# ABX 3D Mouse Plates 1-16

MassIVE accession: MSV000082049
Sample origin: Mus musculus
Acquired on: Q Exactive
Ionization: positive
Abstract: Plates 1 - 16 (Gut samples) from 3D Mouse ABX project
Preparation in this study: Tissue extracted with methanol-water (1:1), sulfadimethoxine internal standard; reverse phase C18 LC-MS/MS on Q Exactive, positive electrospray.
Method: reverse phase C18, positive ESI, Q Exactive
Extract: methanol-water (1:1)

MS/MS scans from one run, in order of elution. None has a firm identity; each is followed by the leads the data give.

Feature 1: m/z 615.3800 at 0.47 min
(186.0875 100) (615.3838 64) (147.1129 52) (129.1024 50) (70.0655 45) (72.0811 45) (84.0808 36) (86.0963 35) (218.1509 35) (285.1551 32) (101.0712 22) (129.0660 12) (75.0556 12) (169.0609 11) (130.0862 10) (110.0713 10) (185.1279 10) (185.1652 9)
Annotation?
Ion C27H51N8O8+, likely [M+H]+ of C27H50N8O8; structure open. A better scan would help confirm this. (p = 0.89).
Fragment ions: 70.0655 = C4H8N+; 72.0811 = C4H10N+; 75.0556 = C2H7N2O+; 84.0808 = C5H10N+; 86.0963 = C5H12N+; 101.0712 = C4H9N2O+; 110.0713 = C5H8N3+; 129.0660 = C5H9N2O2+; 129.1024 = C6H13N2O+; 130.0862 = C6H12NO2+; 147.1129 = C6H15N2O2+; 169.0609 = C7H9N2O3+; 185.1279 = C9H17N2O2+; 185.1652 = C10H21N2O+; 186.0875 = C7H12N3O3+; 218.1509 = C9H20N3O3+; 615.3838 = C27H51N8O8+ (precursor)

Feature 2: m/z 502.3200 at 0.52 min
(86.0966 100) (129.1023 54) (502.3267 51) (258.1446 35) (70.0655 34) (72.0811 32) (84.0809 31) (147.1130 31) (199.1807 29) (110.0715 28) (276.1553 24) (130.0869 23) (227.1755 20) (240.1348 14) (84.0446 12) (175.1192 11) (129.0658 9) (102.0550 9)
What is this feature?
Small ions: 147.1130 C6H15N2O2+, 130.0869 C6H12NO2+, 129.1023 C6H13N2O+, 129.0658 C5H9N2O2+, 110.0715 C5H8N3+, 102.0550 C4H8NO2+, 86.0966 C5H12N+, 84.0809 C5H10N+, 84.0446 C4H6NO+, 72.0811 C4H10N+, 70.0655 C4H8N+.

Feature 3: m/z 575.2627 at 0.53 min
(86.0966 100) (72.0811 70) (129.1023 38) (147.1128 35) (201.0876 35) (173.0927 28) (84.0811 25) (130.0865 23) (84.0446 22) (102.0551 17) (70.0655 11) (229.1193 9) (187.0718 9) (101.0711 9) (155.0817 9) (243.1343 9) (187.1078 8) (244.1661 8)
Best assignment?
Small ions: 173.0927 C7H13N2O3+, 155.0817 C7H11N2O2+, 147.1128 C6H15N2O2+, 130.0865 C6H12NO2+, 129.1023 C6H13N2O+, 102.0551 C4H8NO2+, 101.0711 C4H9N2O+, 86.0966 C5H12N+, 84.0811 C5H10N+, 84.0446 C4H6NO+, 72.0811 C4H10N+, 70.0655 C4H8N+.

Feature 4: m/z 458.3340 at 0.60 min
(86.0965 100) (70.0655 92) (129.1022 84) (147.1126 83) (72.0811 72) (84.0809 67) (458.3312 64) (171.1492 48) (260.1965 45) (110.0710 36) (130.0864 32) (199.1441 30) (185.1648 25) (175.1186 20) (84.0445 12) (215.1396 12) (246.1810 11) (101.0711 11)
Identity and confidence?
Tentative formulas, best first: C22H44N5O5+ (score 0.39, explains 100%). Small ions: 171.1492 C9H19N2O+, 147.1126 C6H15N2O2+, 130.0864 C6H12NO2+, 129.1022 C6H13N2O+, 110.0710 C5H8N3+, 101.0711 C4H9N2O+, 86.0965 C5H12N+, 84.0809 C5H10N+, 84.0445 C4H6NO+, 72.0811 C4H10N+, 70.0655 C4H8N+.

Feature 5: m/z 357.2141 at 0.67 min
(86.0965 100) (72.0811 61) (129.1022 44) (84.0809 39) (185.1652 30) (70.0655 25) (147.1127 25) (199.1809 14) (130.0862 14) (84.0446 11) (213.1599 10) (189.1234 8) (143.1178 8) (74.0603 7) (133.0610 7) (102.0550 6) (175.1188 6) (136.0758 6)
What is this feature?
Tentative composition C16H29N4O5+. This ion alone may not settle the call. (p = 0.78).
Fragment ions: 70.0655 = C4H8N+; 72.0811 = C4H10N+; 74.0603 = C3H8NO+; 84.0446 = C4H6NO+; 84.0809 = C5H10N+; 86.0965 = C5H12N+; 102.0550 = C4H8NO2+; 129.1022 = C6H13N2O+; 130.0862 = C6H12NO2+; 133.0610 = C4H9N2O3+; 136.0758 = C8H10NO+; 143.1178 = C7H15N2O+; 147.1127 = C6H15N2O2+; 175.1188 = C6H15N4O2+; 185.1652 = C10H21N2O+; 189.1234 = C8H17N2O3+; 199.1809 = C11H23N2O+; 213.1599 = C11H21N2O2+

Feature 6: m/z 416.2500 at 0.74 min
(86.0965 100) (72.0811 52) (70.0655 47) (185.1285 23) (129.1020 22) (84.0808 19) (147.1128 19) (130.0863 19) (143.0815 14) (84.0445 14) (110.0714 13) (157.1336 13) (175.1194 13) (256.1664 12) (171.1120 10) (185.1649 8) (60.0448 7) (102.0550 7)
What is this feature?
Tentative composition C18H34N5O6+. (p = 0.69).
Fragment ions: 60.0448 = C2H6NO+; 70.0655 = C4H8N+; 72.0811 = C4H10N+; 84.0445 = C4H6NO+; 84.0808 = C5H10N+; 86.0965 = C5H12N+; 102.0550 = C4H8NO2+; 110.0714 = C5H8N3+; 129.1020 = C6H13N2O+; 130.0863 = C6H12NO2+; 143.0815 = C6H11N2O2+; 147.1128 = C6H15N2O2+; 157.1336 = C8H17N2O+; 175.1194 = C6H15N4O2+; 185.1285 = C9H17N2O2+; 185.1649 = C10H21N2O+; 256.1664 = C12H22N3O3+

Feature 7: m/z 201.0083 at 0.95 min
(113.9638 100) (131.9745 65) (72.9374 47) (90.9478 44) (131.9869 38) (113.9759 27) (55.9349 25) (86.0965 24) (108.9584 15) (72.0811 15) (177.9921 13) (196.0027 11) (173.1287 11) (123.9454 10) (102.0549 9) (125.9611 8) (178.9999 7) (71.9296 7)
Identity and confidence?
Likely inorganic or metal-containing ion. (p = 0.80)

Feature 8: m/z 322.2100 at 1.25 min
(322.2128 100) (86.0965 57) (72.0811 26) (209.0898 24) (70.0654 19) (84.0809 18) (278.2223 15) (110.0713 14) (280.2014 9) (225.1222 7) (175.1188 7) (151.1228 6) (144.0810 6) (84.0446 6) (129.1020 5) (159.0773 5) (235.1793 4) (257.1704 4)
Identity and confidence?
Small ions: 151.1228 C9H15N2+, 110.0713 C5H8N3+, 86.0965 C5H12N+, 84.0809 C5H10N+, 84.0446 C4H6NO+, 72.0811 C4H10N+, 70.0654 C4H8N+.

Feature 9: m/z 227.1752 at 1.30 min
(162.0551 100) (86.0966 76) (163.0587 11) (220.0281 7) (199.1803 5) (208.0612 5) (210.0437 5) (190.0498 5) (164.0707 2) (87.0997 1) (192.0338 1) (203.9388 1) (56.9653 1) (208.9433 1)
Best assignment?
Tentative composition C12H23N2O2+. Much of the strong signal is not assigned to this ion.

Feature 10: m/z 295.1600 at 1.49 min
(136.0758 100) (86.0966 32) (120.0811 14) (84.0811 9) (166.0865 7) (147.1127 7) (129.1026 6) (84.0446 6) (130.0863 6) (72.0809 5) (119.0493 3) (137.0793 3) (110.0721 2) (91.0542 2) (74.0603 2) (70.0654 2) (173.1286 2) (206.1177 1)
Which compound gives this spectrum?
Small ions: 147.1127 C6H15N2O2+, 136.0758 C8H10NO+, 130.0863 C6H12NO2+, 129.1026 C6H13N2O+, 120.0811 C8H10N+, 86.0966 C5H12N+, 84.0811 C5H10N+, 84.0446 C4H6NO+, 72.0809 C4H10N+.

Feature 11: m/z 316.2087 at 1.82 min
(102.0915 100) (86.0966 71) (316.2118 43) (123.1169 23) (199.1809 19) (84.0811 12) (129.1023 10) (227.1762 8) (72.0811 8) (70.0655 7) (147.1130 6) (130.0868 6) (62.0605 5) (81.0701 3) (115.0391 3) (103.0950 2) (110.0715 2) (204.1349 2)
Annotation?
Small ions: 123.1169 C9H15+, 102.0915 C5H12NO+, 86.0966 C5H12N+, 84.0811 C5H10N+, 72.0811 C4H10N+, 70.0655 C4H8N+.

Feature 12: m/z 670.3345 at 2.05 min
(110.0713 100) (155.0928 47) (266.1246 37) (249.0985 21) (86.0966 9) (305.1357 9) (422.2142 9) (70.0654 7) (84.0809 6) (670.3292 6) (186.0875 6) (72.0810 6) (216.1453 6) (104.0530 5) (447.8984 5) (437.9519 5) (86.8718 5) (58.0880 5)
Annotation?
Ion C28H48N9O8S+, likely [M+H]+ of C28H47N9O8S; structure open. Class: Carboxylic acids and derivatives. (p = 0.79).
Fragment ions: 70.0654 = C4H8N+; 72.0810 = C4H10N+; 84.0809 = C5H10N+; 86.0966 = C5H12N+; 104.0530 = C4H10NS+; 110.0713 = C5H8N3+; 155.0928 = C6H11N4O+; 186.0875 = C7H12N3O3+; 216.1453 = C8H18N5O2+; 249.0985 = C11H13N4O3+; 670.3292 = C28H48N9O8S+ (precursor)

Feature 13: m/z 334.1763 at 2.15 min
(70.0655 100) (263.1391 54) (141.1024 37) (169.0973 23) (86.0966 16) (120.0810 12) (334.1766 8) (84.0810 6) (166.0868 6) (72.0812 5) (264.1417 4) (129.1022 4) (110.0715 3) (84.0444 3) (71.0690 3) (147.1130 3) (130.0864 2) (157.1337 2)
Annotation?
Tentatively Ala-Pro-Phe, CC(N)C(=O)N1CCCC1C(=O)NC(Cc1ccccc1)C(=O)O or a related isomer (C17H23N3O4, [M+H]+). Class: Polypeptides. (p = 0.64).
Fragment ions: 70.0655 = C4H8N+; 72.0812 = C4H10N+; 84.0810 = C5H10N+; 86.0966 = C5H12N+; 120.0810 = C8H10N+; 141.1024 = C7H13N2O+; 166.0868 = C9H12NO2+; 169.0973 = C8H13N2O2+; 263.1391 = C14H19N2O3+ loss of C3H5NO; 334.1766 = C17H24N3O4+ (precursor)
Structure candidates for C17H23N3O4 [M+H]+, most likely first: Ala-Pro-Phe, CC(N)C(=O)N1CCCC1C(=O)NC(Cc1ccccc1)C(=O)O (0.64); not listed (0.36)

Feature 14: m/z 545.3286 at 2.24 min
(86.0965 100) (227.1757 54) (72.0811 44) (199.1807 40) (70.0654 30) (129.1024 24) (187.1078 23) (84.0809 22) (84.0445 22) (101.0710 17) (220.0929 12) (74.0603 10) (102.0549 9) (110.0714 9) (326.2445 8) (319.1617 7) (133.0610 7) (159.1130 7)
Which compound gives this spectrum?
Tentative composition C24H45N6O8+. (p = 0.69).
Fragment ions: 70.0654 = C4H8N+; 72.0811 = C4H10N+; 74.0603 = C3H8NO+; 84.0445 = C4H6NO+; 84.0809 = C5H10N+; 86.0965 = C5H12N+; 101.0710 = C4H9N2O+; 102.0549 = C4H8NO2+; 110.0714 = C5H8N3+; 129.1024 = C6H13N2O+; 133.0610 = C4H9N2O3+; 159.1130 = C7H15N2O2+; 187.1078 = C8H15N2O3+; 199.1807 = C11H23N2O+; 220.0929 = C7H14N3O5+; 227.1757 = C12H23N2O2+; 319.1617 = C12H23N4O6+; 326.2445 = C17H32N3O3+

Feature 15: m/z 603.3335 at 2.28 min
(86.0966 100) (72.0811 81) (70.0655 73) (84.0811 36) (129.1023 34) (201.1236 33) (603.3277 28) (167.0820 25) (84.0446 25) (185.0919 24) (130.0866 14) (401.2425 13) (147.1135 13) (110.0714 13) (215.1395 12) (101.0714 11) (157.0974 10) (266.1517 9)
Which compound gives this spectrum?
Small ions: 167.0820 C8H11N2O2+, 157.0974 C7H13N2O2+, 130.0866 C6H12NO2+, 129.1023 C6H13N2O+, 110.0714 C5H8N3+, 101.0714 C4H9N2O+, 86.0966 C5H12N+, 84.0811 C5H10N+, 84.0446 C4H6NO+, 72.0811 C4H10N+, 70.0655 C4H8N+.
